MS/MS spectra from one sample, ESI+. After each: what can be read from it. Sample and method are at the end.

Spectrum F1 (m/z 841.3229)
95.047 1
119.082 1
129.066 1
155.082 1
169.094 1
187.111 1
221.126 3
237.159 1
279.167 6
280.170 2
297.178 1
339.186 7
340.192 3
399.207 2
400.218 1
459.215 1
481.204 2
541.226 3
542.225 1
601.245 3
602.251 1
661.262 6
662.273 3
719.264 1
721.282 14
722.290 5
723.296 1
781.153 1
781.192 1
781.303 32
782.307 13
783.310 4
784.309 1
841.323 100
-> Mass differences fit C2H4O2 to 781.303, C6H12O6 to 661.262. Eluted at 5.7 min.

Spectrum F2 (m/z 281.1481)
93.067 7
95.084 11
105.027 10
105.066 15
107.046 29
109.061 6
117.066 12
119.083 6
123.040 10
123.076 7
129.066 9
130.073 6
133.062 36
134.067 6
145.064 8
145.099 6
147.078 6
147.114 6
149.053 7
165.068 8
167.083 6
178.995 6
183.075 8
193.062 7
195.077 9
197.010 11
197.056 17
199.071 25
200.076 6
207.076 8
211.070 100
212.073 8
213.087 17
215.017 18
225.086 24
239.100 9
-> Formula candidates: C14H21N2O4+ (score 0.12, explains 83%). Mass differences fit C4H8 to 225.086, C5H8 to 213.087. Eluted at 5.1 min.

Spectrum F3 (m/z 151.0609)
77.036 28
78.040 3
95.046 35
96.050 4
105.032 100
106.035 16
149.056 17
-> C6H7N4O+; most likely C6H6N4O as [M+H]+. No structure assigned. A better scan would help confirm this. Eluted at 6.0 min.

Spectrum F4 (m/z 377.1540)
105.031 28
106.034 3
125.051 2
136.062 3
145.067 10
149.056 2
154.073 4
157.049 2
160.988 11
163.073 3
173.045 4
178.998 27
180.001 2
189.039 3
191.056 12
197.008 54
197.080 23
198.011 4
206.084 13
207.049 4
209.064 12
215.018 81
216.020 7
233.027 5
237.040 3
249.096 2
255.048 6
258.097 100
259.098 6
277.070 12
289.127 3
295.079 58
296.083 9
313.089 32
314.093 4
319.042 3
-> Formula candidates: C15H25N2O9+ (score 0.11, explains 90%). Eluted at 4.6 min.

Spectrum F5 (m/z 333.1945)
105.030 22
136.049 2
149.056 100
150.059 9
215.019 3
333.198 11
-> Ion formula probably C18H28NaO4+. What was isolated is the M+2 isotope of that ion. Eluted at 5.6 min.

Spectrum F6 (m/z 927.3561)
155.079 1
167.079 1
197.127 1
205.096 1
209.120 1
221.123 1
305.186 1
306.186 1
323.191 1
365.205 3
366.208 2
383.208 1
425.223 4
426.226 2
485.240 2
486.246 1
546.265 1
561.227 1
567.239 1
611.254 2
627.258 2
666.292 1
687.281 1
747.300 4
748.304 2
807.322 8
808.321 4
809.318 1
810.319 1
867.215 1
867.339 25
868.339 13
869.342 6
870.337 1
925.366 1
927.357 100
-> Mass differences fit C2H4O2 to 867.339, C6H12O6 to 747.300. Eluted at 5.9 min.

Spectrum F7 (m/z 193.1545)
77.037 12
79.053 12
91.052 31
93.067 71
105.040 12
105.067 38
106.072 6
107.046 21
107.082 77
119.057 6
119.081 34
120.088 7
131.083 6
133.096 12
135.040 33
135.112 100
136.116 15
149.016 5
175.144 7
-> Formula candidates: C8H21N2O3+ (score 0.80, explains 86%). The first would be C8H20N2O3 as [M+H]+. If C8H21N2O3+: main product ions: 175.144 C8H19N2O2+, 135.112 C5H15N2O2+, 133.096 C5H13N2O2+, 131.083 C5H11N2O2+, 119.081 C4H11N2O2+, 107.082 C3H11N2O2+, 107.046 C2H7N2O3+, 105.067 C3H9N2O2+, 93.067 C2H9N2O2+, 91.052 C2H7N2O2+, 79.053 C6H7+, 77.037 C6H5+. Eluted at 5.3 min.

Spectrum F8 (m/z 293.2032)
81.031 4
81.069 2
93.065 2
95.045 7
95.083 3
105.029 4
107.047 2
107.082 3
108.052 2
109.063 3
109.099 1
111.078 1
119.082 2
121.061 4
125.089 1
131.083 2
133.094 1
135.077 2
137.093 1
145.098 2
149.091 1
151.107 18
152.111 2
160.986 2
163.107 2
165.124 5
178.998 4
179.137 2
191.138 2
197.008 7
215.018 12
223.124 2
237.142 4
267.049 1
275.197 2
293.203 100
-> Mass differences fit C4H8 to 237.142. By mass alone: 163.107 C6H15N2O3+, 149.091 C5H13N2O3+. Eluted at 6.2 min.

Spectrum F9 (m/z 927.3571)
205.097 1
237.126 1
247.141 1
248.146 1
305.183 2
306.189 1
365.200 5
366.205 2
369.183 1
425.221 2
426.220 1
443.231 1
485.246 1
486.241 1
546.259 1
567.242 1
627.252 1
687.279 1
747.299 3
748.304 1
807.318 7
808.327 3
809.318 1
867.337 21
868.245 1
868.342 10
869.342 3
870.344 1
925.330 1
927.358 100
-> Mass differences fit C2H4O2 to 867.337, C6H12O6 to 747.299. Eluted at 5.9 min.

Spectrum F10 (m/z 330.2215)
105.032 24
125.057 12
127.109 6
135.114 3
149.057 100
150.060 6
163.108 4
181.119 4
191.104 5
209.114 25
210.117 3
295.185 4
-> Formula candidates: C16H32N3O2S+ (score 0.09, explains 71%). Eluted at 4.3 min.

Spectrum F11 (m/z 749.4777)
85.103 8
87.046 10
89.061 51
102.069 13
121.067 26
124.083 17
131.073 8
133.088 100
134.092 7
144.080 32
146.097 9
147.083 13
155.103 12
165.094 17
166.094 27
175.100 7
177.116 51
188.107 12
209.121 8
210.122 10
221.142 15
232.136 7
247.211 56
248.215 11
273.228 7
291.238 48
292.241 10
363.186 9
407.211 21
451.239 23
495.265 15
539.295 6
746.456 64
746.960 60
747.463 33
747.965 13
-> By mass alone: 89.061 C4H9O2+, 87.046 C4H7O2+, 85.103 C6H13+. Possible markers: 89.061 (polyethylene glycol unit). Eluted at 6.9 min.

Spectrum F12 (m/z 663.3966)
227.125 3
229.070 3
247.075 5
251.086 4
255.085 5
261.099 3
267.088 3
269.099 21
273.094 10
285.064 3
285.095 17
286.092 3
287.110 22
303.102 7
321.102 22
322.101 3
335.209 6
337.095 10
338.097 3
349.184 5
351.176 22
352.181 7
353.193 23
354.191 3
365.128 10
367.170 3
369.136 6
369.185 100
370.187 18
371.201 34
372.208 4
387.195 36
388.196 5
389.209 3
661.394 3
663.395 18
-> Formula candidates: C37H61O6P2+ (score 0.24, explains 100%). Eluted at 5.9 min.

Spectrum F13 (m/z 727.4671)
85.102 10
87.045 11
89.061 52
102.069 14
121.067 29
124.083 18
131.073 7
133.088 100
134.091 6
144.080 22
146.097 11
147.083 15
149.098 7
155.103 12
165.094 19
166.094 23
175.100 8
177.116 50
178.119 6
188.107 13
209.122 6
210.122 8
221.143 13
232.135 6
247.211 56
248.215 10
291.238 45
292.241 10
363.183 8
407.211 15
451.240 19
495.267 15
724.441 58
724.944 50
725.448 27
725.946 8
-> By mass alone: 89.061 C4H9O2+, 87.045 C4H7O2+, 85.102 C6H13+. Possible markers: 89.061 (polyethylene glycol unit). Eluted at 6.9 min.

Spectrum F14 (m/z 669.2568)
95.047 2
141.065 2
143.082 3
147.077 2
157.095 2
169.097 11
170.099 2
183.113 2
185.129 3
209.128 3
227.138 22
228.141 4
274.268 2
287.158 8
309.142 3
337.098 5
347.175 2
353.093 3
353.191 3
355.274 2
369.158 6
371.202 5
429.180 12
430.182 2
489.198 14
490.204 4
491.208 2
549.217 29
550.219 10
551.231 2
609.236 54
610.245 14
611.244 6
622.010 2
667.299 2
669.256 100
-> Mass differences fit C2H4O2 to 609.236, C6H12O6 to 489.198. Eluted at 5.3 min.

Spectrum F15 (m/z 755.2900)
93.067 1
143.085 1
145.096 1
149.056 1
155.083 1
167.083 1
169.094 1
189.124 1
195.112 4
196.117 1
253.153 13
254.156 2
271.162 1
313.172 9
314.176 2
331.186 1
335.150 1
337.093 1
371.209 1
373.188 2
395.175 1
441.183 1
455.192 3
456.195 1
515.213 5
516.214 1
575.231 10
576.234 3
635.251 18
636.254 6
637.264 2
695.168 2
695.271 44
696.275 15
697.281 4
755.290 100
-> Mass differences fit C2H4O2 to 695.271, C6H12O6 to 575.231. Eluted at 5.5 min.

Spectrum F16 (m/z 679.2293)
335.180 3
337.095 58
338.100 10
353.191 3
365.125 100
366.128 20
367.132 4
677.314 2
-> Formula candidates: C32H39O16+ (score 0.15, explains 87%). Eluted at 6.5 min.

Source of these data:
Sample origin: Homo sapiens
MS platform: maXis
Preparation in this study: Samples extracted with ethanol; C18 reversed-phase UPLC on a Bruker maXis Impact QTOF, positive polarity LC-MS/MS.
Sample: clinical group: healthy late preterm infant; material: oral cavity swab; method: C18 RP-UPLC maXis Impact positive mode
